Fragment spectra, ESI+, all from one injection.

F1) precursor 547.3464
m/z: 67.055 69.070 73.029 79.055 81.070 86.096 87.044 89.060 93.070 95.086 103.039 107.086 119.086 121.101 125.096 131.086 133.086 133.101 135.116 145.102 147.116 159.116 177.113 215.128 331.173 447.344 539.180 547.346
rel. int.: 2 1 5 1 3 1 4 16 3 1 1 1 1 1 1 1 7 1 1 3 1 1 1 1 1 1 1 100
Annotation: Ranked ion formulas (unconfirmed): C28H51O10+, score 0.70. Top candidate: [M+H]+ of C28H50O10. Under C28H51O10+: main product ions: 215.128 C11H19O4+, 177.113 C8H17O4+, 159.116 C12H15+, 147.116 C11H15+, 145.102 C11H13+, 135.116 C10H15+, 131.086 C10H11+, 125.096 C8H13O+, 121.101 C9H13+, 119.086 C9H11+, 107.086 C8H11+, 103.039 C4H7O3+, 95.086 C7H11+, 93.070 C7H9+, 89.060 C4H9O2+, 87.044 C4H7O2+, 81.070 C6H9+, 79.055 C6H7+, 73.029 C3H5O2+, 69.070 C5H9+, 67.055 C5H7+. Retention 4.9 min.

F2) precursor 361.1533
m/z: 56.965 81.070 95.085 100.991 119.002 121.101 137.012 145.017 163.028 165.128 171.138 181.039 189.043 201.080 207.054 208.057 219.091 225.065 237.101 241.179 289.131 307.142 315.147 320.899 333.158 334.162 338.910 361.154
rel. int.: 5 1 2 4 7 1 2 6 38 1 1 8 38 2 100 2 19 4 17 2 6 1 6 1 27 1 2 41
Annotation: Ranked ion formulas (unconfirmed): C14H25N4O5S+, score 0.18. Mass differences fit CO to 333.158. Retention 5.0 min.

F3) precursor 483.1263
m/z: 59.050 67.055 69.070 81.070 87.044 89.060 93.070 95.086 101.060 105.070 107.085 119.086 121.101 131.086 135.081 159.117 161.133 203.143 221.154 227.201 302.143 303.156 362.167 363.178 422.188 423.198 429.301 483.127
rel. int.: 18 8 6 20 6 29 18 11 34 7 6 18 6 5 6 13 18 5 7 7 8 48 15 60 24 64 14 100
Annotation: Small ions: 161.133 C12H17+, 159.117 C12H15+, 135.081 C9H11O+, 131.086 C10H11+, 121.101 C9H13+, 119.086 C9H11+, 107.085 C8H11+, 105.070 C8H9+, 101.060 C5H9O2+, 95.086 C7H11+, 93.070 C7H9+, 89.060 C4H9O2+, 87.044 C4H7O2+, 81.070 C6H9+, 69.070 C5H9+, 67.055 C5H7+, 59.050 C3H7O+. Often a marker: 89.060 (polyethylene glycol unit); isomers are possible. Retention 5.0 min.

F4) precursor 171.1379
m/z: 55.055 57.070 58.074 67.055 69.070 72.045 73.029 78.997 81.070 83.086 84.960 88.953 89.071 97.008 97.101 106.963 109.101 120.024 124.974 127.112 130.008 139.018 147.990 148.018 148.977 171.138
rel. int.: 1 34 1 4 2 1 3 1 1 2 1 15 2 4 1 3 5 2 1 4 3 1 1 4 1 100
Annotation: Tentatively 2-hydroxyethyl octanoate, CCCCCCCC(=O)OCCO or a related isomer (C10H20O3, [M+H-H2O]+). Estimated probability 0.51. Retention 5.0 min.
Ranked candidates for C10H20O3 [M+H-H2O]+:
2-hydroxyethyl octanoate, CCCCCCCC(=O)OCCO 19%
something else 81%
Peaks:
m/z 57.070 C4H9+
m/z 67.055 C5H7+
m/z 69.070 C5H9+
m/z 73.029 C3H5O2+ (loss of C7H14)
m/z 83.086 C6H11+ (loss of C4H8O2)
m/z 109.101 C8H13+ (loss of C2H6O2)
m/z 127.112 C8H15O+ (loss of C2H4O)
m/z 171.138 precursor

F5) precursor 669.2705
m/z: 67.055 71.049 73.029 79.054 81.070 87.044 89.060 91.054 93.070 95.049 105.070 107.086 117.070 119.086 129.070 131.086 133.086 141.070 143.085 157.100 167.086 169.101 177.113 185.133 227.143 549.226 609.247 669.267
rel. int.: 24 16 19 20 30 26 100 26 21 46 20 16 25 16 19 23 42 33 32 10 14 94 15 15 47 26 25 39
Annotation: Ranked ion formulas (unconfirmed): C39H41O10+, score 0.23. Small ions: 169.101 C13H13+, 157.100 C12H13+, 143.085 C11H11+, 141.070 C11H9+, 131.086 C10H11+, 129.070 C10H9+, 119.086 C9H11+, 117.070 C9H9+, 107.086 C8H11+, 105.070 C8H9+, 95.049 C6H7O+, 93.070 C7H9+, 91.054 C7H7+, 89.060 C4H9O2+, 87.044 C4H7O2+, 81.070 C6H9+, 79.054 C6H7+, 73.029 C3H5O2+, 71.049 C4H7O+, 67.055 C5H7+. Often a marker: 91.054 (benzyl or tropylium), 89.060 (polyethylene glycol unit); isomers are possible. Retention 5.0 min.

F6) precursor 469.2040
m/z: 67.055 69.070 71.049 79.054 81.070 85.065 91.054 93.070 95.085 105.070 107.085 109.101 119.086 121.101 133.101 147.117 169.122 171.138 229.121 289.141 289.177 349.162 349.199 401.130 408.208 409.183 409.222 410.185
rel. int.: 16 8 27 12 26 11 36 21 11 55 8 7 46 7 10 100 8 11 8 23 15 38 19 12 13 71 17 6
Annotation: Likely formula C21H34O10 ([M+Na]+, ion C21H34NaO10+). Estimated probability 0.90. Retention 5.0 min.
Peaks:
m/z 67.055 C5H7+
m/z 69.070 C5H9+
m/z 71.049 C4H7O+
m/z 79.054 C6H7+
m/z 81.070 C6H9+
m/z 85.065 C5H9O+
m/z 91.054 C7H7+
m/z 93.070 C7H9+
m/z 95.085 C7H11+
m/z 105.070 C8H9+
m/z 107.085 C8H11+
m/z 109.101 C8H13+
m/z 119.086 C9H11+
m/z 121.101 C9H13+
m/z 147.117 C11H15+
m/z 169.122 C10H17O2+
m/z 171.138 C10H19O2+
m/z 229.121 C13H18NaO2+
m/z 289.141 C15H22NaO4+
m/z 289.177 C16H26NaO3+
m/z 349.162 C17H26NaO6+
m/z 349.199 C18H30NaO5+
m/z 409.183 C19H30NaO8+ (loss of C2H4O2)

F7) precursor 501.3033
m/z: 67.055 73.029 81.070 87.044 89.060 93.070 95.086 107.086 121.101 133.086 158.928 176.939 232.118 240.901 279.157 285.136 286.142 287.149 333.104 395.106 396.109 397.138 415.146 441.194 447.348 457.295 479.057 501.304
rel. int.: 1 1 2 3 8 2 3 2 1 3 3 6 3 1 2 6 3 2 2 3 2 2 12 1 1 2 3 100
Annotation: Ion formula probably C22H41N6O7+. The call may need more than this one scan. Retention 5.0 min.

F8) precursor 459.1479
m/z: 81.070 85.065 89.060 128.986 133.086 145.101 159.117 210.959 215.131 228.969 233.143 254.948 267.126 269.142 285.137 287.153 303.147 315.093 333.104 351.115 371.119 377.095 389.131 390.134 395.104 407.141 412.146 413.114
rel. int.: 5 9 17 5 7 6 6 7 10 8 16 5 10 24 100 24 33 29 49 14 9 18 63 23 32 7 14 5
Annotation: Small ions: 159.117 C12H15+, 145.101 C11H13+, 89.060 C4H9O2+, 85.065 C5H9O+. Often a marker: 89.060 (polyethylene glycol unit); isomers are possible. Retention 5.0 min.

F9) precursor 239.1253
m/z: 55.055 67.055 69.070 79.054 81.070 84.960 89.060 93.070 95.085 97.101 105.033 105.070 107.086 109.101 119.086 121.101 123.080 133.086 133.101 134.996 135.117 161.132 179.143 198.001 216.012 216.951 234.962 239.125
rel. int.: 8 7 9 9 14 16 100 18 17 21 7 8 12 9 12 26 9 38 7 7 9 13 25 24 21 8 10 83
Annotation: Likely formula C11H20O4 ([M+Na]+, ion C11H20NaO4+). Estimated probability 0.75. Retention 5.0 min.
Peaks:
m/z 55.055 C4H7+
m/z 67.055 C5H7+
m/z 69.070 C5H9+
m/z 79.054 C6H7+
m/z 81.070 C6H9+
m/z 89.060 C4H9O2+
m/z 93.070 C7H9+
m/z 95.085 C7H11+
m/z 97.101 C7H13+
m/z 105.033 C7H5O+
m/z 105.070 C8H9+
m/z 107.086 C8H11+
m/z 109.101 C8H13+
m/z 119.086 C9H11+
m/z 121.101 C9H13+
m/z 123.080 C8H11O+
m/z 135.117 C10H15+
m/z 239.125 precursor

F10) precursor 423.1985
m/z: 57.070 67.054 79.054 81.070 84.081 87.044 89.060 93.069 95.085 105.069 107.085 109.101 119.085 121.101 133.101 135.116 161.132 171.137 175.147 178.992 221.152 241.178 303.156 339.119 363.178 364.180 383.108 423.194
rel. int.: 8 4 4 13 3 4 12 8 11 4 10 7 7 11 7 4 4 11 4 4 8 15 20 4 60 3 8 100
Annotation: Mass differences fit C2H4O2 to 363.178. Small ions: 135.116 C10H15+, 121.101 C9H13+, 119.085 C9H11+, 109.101 C8H13+, 107.085 C8H11+, 105.069 C8H9+, 95.085 C7H11+, 93.069 C7H9+, 89.060 C4H9O2+, 87.044 C4H7O2+, 84.081 C5H10N+, 81.070 C6H9+, 79.054 C6H7+, 67.054 C5H7+, 57.070 C4H9+. Often a marker: 89.060 (polyethylene glycol unit); isomers are possible. Retention 5.0 min.

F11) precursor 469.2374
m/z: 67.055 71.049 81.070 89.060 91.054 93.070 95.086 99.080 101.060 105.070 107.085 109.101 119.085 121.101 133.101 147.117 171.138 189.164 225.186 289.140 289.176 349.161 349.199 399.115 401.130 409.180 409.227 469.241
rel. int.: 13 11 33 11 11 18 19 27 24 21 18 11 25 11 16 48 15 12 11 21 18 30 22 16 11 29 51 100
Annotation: Small ions: 147.117 C11H15+, 121.101 C9H13+, 119.085 C9H11+, 109.101 C8H13+, 107.085 C8H11+, 105.070 C8H9+, 101.060 C5H9O2+, 99.080 C6H11O+, 95.086 C7H11+, 93.070 C7H9+, 91.054 C7H7+, 89.060 C4H9O2+, 81.070 C6H9+, 71.049 C4H7O+, 67.055 C5H7+. Often a marker: 91.054 (benzyl or tropylium), 89.060 (polyethylene glycol unit); isomers are possible. Retention 5.0 min.

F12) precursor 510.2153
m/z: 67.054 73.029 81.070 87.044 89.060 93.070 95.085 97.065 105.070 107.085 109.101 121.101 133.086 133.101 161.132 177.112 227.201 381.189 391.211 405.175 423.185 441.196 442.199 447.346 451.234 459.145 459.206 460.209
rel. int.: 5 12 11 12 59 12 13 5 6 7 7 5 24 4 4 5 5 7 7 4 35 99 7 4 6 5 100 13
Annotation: Ranked ion formulas (unconfirmed): C25H36NO8S+, score 0.63. Under C25H36NO8S+: fragments: 451.234 C24H35O8+, 441.196 C22H33O7S+, 423.185 C22H31O6S+, 405.175 C22H29O5S+, 391.211 C22H31O6+, 227.201 C14H27O2+, 177.112 C8H17O4+, 161.132 C12H17+, 121.101 C9H13+, 109.101 C8H13+, 107.085 C8H11+, 105.070 C8H9+, 97.065 C6H9O+, 95.085 C7H11+, 93.070 C7H9+, 89.060 C4H9O2+, 87.044 C4H7O2+, 81.070 C6H9+, 73.029 C3H5O2+, 67.054 C5H7+. Retention 4.9 min.

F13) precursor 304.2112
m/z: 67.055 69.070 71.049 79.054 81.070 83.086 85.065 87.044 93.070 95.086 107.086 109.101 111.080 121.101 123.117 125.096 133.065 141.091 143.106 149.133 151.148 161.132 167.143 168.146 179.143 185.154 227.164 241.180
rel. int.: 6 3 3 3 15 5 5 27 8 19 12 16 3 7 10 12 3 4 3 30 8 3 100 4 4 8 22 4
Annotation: Likely formula C15H26O5 ([M+NH4]+, ion C15H30NO5+). Estimated probability 0.80. Retention 5.0 min.
Peaks:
m/z 67.055 C5H7+
m/z 81.070 C6H9+
m/z 83.086 C6H11+
m/z 85.065 C5H9O+
m/z 87.044 C4H7O2+
m/z 93.070 C7H9+
m/z 95.086 C7H11+
m/z 107.086 C8H11+
m/z 109.101 C8H13+
m/z 121.101 C9H13+
m/z 123.117 C9H15+
m/z 125.096 C8H13O+
m/z 149.133 C11H17+
m/z 151.148 C11H19+
m/z 167.143 C11H19O+
m/z 179.143 C12H19O+
m/z 185.154 C11H21O2+
m/z 227.164 C13H23O3+ (loss of C2H7NO2)
m/z 241.180 C14H25O3+ (loss of CH5NO2)

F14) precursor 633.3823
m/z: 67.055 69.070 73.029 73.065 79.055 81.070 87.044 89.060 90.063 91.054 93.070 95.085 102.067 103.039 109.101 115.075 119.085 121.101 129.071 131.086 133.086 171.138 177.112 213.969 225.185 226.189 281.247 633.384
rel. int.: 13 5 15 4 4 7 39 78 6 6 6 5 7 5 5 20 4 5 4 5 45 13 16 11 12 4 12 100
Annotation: Ion formula probably C30H58NaO12+. This ion alone may not settle the call. Estimated probability 0.77. Retention 5.1 min.
Peaks:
m/z 67.055 C5H7+
m/z 69.070 C5H9+
m/z 73.029 C3H5O2+
m/z 73.065 C4H9O+
m/z 79.055 C6H7+
m/z 81.070 C6H9+
m/z 87.044 C4H7O2+
m/z 89.060 C4H9O2+
m/z 91.054 C7H7+
m/z 93.070 C7H9+
m/z 95.085 C7H11+
m/z 103.039 C4H7O3+
m/z 109.101 C8H13+
m/z 115.075 C6H11O2+
m/z 119.085 C9H11+
m/z 121.101 C9H13+
m/z 129.071 C10H9+
m/z 131.086 C10H11+
m/z 171.138 C10H19O2+
m/z 177.112 C8H17O4+
m/z 225.185 C14H25O2+
m/z 281.247 C18H33O2+
m/z 633.384 precursor

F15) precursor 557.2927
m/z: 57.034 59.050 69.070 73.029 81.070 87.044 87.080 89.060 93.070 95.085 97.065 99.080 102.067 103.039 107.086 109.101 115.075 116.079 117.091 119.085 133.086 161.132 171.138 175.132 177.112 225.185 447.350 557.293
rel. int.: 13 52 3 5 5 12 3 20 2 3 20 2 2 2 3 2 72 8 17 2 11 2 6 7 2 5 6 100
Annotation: Ion formula probably C26H46NaO11+. This ion alone may not settle the call. Estimated probability 0.51. Retention 5.1 min.
Peaks:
m/z 57.034 C3H5O+
m/z 59.050 C3H7O+
m/z 69.070 C5H9+
m/z 73.029 C3H5O2+
m/z 81.070 C6H9+
m/z 87.044 C4H7O2+
m/z 87.080 C5H11O+
m/z 89.060 C4H9O2+
m/z 95.085 C7H11+
m/z 97.065 C6H9O+
m/z 107.086 C8H11+
m/z 115.075 C6H11O2+
m/z 117.091 C6H13O2+
m/z 171.138 C10H19O2+
m/z 175.132 C9H19O3+
m/z 225.185 C14H25O2+
m/z 557.293 precursor

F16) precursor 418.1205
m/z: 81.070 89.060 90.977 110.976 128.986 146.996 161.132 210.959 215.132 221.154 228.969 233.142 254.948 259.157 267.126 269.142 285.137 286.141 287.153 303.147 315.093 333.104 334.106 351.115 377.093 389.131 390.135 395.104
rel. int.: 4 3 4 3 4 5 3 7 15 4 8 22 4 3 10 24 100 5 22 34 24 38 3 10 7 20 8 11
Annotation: Reads as metal adduct ion. Estimated probability 0.57. Retention 5.0 min.

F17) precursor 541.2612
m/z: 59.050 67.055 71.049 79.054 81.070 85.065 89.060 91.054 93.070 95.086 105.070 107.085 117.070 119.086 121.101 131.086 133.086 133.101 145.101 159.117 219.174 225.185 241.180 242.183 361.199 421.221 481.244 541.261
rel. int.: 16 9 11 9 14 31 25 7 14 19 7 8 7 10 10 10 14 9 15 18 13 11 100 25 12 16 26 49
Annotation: Ion formula probably C27H41O11+. A better scan would help confirm this. Estimated probability 0.74. Retention 5.0 min.
Peaks:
m/z 59.050 C3H7O+
m/z 67.055 C5H7+
m/z 71.049 C4H7O+
m/z 79.054 C6H7+
m/z 81.070 C6H9+
m/z 85.065 C5H9O+
m/z 89.060 C4H9O2+
m/z 91.054 C7H7+
m/z 93.070 C7H9+
m/z 95.086 C7H11+
m/z 105.070 C8H9+
m/z 107.085 C8H11+
m/z 117.070 C9H9+
m/z 119.086 C9H11+
m/z 121.101 C9H13+
m/z 131.086 C10H11+
m/z 145.101 C11H13+
m/z 159.117 C12H15+
m/z 219.174 C15H23O+
m/z 225.185 C14H25O2+
m/z 241.180 C14H25O3+
m/z 421.221 C23H33O7+
m/z 481.244 C25H37O9+ (loss of C2H4O2)
m/z 541.261 precursor

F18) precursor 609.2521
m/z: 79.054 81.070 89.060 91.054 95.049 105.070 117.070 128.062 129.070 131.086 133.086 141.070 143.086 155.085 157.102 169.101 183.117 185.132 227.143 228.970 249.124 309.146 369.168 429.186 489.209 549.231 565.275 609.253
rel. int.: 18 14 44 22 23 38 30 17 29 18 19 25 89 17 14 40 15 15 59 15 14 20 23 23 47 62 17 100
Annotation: Likely formula C28H42O13 ([M+Na]+, ion C28H42NaO13+). Estimated probability 0.83. Retention 5.0 min.
Peaks:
m/z 79.054 C6H7+
m/z 81.070 C6H9+
m/z 89.060 C4H9O2+
m/z 91.054 C7H7+
m/z 95.049 C6H7O+
m/z 105.070 C8H9+
m/z 117.070 C9H9+
m/z 128.062 C10H8+•
m/z 129.070 C10H9+
m/z 131.086 C10H11+
m/z 141.070 C11H9+
m/z 143.086 C11H11+
m/z 155.085 C12H11+
m/z 157.102 C12H13+
m/z 169.101 C13H13+
m/z 183.117 C14H15+
m/z 185.132 C14H17+
m/z 227.143 C16H19O+
m/z 249.124 C16H18NaO+
m/z 309.146 C18H22NaO3+
m/z 369.168 C20H26NaO5+
m/z 489.209 C24H34NaO9+
m/z 549.231 C26H38NaO11+ (loss of C2H4O2)
m/z 609.253 precursor

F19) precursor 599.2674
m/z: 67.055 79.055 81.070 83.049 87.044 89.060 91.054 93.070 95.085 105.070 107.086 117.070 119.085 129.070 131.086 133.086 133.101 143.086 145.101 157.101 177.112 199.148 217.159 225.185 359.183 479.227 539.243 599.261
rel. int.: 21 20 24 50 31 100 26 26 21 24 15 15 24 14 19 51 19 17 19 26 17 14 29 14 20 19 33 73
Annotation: Ranked ion formulas (unconfirmed): C27H44NaO13+, score 0.17. Small ions: 157.101 C12H13+, 145.101 C11H13+, 143.086 C11H11+, 131.086 C10H11+, 129.070 C10H9+, 119.085 C9H11+, 117.070 C9H9+, 107.086 C8H11+, 105.070 C8H9+, 95.085 C7H11+, 93.070 C7H9+, 91.054 C7H7+, 89.060 C4H9O2+, 87.044 C4H7O2+, 83.049 C5H7O+, 81.070 C6H9+, 79.055 C6H7+, 67.055 C5H7+. Often a marker: 91.054 (benzyl or tropylium), 89.060 (polyethylene glycol unit); isomers are possible. Retention 5.0 min.

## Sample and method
Organism or sample type: Homo sapiens
Acquired on: Q Exactive
Study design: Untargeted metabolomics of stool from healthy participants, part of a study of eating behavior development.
Sample metadata: clinical group: healthy; material: stool; extract: ethanol-water (9:1); method: C18 RP-UHPLC, Q Exactive, positive mode
Study: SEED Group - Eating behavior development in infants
